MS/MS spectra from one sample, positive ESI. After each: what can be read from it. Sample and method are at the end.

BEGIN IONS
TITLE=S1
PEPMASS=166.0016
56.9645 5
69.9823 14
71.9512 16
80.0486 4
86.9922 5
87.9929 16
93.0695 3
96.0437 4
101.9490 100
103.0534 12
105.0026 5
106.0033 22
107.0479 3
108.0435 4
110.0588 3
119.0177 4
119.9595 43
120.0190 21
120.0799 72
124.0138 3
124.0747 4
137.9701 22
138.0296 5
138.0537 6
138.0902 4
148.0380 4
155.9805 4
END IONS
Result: Losses from the precursor: C2H4 to 137.9701, C2H6O to 119.9595. RT = 492 s

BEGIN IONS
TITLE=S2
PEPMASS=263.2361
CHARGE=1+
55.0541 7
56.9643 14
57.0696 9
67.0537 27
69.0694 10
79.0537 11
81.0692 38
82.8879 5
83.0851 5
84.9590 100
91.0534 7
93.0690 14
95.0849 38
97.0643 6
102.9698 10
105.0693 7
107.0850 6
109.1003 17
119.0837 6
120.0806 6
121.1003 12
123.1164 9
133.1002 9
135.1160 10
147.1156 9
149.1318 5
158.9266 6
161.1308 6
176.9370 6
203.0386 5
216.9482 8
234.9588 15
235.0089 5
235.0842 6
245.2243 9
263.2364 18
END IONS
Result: The ion is C18H31O+. (p = 1.00). RT = 490 s.
Peaks:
  55.0541 C4H7+
  57.0696 C4H9+
  67.0537 C5H7+
  69.0694 C5H9+
  79.0537 C6H7+
  81.0692 C6H9+
  83.0851 C6H11+
  91.0534 C7H7+
  93.0690 C7H9+
  95.0849 C7H11+
  97.0643 C6H9O+
  105.0693 C8H9+
  107.0850 C8H11+
  109.1003 C8H13+
  119.0837 C9H11+
  121.1003 C9H13+
  123.1164 C9H15+
  133.1002 C10H13+
  135.1160 C10H15+
  147.1156 C11H15+
  149.1318 C11H17+
  161.1308 C12H17+
  245.2243 C18H29+ (H2O lost)
  263.2364 C18H31O+ (precursor)

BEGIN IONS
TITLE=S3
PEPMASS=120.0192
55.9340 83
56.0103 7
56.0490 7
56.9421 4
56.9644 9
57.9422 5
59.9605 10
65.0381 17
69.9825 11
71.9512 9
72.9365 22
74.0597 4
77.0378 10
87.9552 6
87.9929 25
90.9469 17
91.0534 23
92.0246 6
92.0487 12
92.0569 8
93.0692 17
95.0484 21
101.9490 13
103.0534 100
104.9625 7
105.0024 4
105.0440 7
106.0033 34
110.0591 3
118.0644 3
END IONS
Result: Losses from the precursor: CH4O to 87.9929. By mass alone: 65.0381 C5H5+, 56.0490 C3H6N+. RT = 493 s

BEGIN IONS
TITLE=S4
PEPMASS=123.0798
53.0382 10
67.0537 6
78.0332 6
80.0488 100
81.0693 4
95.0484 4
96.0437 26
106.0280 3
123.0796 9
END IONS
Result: Best ion formula, uncertain: C8H11O+. Another ion of the same compound would help confirm this. Some main peaks are unassigned, so the spectrum may be mixed. RT = 490 s

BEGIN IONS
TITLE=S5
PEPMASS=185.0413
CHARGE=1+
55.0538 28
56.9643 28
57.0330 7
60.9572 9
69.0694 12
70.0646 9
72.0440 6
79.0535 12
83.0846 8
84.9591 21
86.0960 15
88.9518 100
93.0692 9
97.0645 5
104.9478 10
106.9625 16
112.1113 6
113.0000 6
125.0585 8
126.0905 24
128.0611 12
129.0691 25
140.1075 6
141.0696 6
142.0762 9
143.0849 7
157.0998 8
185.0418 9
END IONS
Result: By mass alone: 125.0585 C7H9O2+, 57.0330 C3H5O+, 55.0538 C4H7+. RT = 491 s

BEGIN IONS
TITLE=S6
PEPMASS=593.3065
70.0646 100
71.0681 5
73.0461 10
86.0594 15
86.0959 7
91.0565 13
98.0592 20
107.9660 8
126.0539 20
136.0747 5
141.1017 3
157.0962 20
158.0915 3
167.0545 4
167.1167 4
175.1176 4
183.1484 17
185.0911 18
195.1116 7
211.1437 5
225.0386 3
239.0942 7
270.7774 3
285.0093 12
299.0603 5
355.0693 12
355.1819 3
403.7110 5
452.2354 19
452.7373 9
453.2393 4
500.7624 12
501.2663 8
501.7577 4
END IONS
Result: By mass alone: 157.0962 C7H13N2O2+, 136.0747 C8H10NO+, 126.0539 C6H8NO2+, 98.0592 C5H8NO+, 86.0959 C5H12N+, 86.0594 C4H8NO+, 70.0646 C4H8N+. Commonly read as 70.0646 (proline immonium), though other structures fit. RT = 491 s

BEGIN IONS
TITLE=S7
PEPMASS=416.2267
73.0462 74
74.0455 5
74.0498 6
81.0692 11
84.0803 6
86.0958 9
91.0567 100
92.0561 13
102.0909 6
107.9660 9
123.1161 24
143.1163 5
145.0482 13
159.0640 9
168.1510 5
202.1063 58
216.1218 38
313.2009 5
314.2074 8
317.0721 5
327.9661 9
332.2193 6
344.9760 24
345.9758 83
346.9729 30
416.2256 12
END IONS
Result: By mass alone: 159.0640 C7H11O4+, 143.1163 C7H15N2O+, 123.1161 C9H15+, 102.0909 C5H12NO+, 86.0958 C5H12N+, 84.0803 C5H10N+, 81.0692 C6H9+. RT = 493 s

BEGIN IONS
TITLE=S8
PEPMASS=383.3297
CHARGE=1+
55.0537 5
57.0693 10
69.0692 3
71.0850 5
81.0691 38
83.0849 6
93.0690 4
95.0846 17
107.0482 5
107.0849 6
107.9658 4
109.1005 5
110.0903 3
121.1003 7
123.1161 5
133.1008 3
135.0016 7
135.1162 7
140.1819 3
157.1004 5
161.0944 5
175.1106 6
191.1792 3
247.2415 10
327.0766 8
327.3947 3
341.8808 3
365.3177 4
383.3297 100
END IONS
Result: [M+H]+ of C27H42O; a weak lead is 3,5-cholestadien-7-one, CC(C)CCCC(C)C1CCC2C3C(=O)C=C4C=CCCC4(C)C3CCC12C or something close to it. (p = 0.51). RT = 492 s.
Peaks:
  55.0537 C4H7+
  57.0693 C4H9+
  69.0692 C5H9+
  71.0850 C5H11+
  81.0691 C6H9+
  83.0849 C6H11+
  93.0690 C7H9+
  95.0846 C7H11+
  107.0482 C7H7O+
  107.0849 C8H11+
  109.1005 C8H13+
  121.1003 C9H13+
  123.1161 C9H15+
  133.1008 C10H13+
  135.1162 C10H15+
  157.1004 C12H13+
  161.0944 C11H13O+
  175.1106 C12H15O+
  365.3177 C27H41+ (H2O lost)
  383.3297 C27H43O+ (precursor)
Structure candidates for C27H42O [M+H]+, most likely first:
  0.41 3,5-cholestadien-7-one, CC(C)CCCC(C)C1CCC2C3C(=O)C=C4C=CCCC4(C)C3CCC12C
  0.20 CC(C)CCCC(C)C1CCC2C3=CC=C4CC(=O)CCC4(C)C3CCC21C
  0.06 CC(C)CCCC(C)C1CCC2C3=CC(=O)C4CC=CCC4(C)C3CCC21C
  0.33 none of these

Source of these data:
Source: Homo sapiens
MS platform: Orbitrap Fusion Lumos
Study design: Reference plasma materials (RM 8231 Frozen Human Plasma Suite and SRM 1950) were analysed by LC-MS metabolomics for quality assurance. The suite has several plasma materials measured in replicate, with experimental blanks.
This injection: group: suite 3 material B; material: plasma (NIST RM 8231 suite); method: C18 HSS T3, positive mode; extract: cold ethanol protein precipitation
Data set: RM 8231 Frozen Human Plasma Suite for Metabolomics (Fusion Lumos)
